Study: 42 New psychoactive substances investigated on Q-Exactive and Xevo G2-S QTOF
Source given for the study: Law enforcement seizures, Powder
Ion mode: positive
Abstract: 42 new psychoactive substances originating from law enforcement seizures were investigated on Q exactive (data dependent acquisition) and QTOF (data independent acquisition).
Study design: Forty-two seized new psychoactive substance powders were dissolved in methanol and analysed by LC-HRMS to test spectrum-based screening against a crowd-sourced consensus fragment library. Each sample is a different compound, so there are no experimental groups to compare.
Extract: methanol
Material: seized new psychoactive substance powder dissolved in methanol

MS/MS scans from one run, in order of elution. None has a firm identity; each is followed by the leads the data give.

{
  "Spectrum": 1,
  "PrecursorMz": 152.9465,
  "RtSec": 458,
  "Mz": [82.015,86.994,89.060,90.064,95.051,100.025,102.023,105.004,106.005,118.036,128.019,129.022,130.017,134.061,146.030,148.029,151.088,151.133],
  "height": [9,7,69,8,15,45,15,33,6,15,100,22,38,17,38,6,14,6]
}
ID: No confident formula. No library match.

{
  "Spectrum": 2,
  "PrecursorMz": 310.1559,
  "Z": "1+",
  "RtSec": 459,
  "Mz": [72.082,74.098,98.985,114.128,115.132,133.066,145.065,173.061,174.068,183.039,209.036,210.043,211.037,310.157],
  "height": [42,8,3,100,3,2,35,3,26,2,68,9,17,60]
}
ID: Ranked ion formulas (unconfirmed): C18H20N3O2+, score 0.86. If right, neutral C18H19N3O2, [M+H]+. If C18H20N3O2+: main product ions: 174.068 C9H8N3O+, 145.065 C10H9O+, 74.098 C4H12N+, 72.082 C4H10N+. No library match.

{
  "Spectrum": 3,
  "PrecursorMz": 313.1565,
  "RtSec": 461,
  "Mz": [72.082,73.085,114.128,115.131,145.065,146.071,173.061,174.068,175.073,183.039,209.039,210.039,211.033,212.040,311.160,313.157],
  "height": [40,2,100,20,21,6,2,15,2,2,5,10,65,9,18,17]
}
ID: Low-mass fragments fit 114.128 C7H16N+, 72.082 C4H10N+. No confident formula. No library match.

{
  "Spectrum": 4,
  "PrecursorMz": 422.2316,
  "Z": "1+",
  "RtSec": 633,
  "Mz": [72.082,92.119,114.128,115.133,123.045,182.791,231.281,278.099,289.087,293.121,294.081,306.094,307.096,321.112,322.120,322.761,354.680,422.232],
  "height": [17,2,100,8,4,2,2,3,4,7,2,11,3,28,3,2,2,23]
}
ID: Likely CC(=O)C(CN(C(C)C)C(C)C)C(c1ccccc1)c1c(O)c2ccccc2oc1=O (C26H31NO4, [M+H]+).
Peak formulas, by exact mass: 422.232 C26H32NO4+ precursor; 321.112 C20H17O4+ (*CC(C(C)=O)C(c1ccccc1)c1c(O)c2ccccc2oc1=O); 293.121 C19H17O3+; 123.045 C7H7O2+; 114.128 C7H16N+ (*CN(C(C)C)C(C)C); 72.082 C4H10N+

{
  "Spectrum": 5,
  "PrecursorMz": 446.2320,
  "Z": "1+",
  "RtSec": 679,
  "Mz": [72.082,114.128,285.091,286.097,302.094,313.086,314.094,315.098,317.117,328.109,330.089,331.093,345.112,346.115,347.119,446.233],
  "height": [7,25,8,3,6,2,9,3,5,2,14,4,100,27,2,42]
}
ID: Low-mass fragments fit 114.128 C7H16N+, 72.082 C4H10N+. No confident formula. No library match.

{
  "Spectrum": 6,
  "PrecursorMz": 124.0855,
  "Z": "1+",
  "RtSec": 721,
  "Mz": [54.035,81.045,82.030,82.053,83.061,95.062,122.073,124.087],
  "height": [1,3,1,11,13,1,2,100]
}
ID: No confident formula. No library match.
